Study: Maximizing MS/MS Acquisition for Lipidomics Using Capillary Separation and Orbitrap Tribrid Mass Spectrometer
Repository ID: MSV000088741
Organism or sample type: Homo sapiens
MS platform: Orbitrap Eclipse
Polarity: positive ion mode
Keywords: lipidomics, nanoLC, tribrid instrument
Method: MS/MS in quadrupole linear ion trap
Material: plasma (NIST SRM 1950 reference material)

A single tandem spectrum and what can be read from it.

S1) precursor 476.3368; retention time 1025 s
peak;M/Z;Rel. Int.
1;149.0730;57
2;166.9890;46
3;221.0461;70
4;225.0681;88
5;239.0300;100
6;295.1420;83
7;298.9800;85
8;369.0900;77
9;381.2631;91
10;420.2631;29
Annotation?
Tentative composition C28H46NO5+. Much of the strong signal is not assigned to this ion.
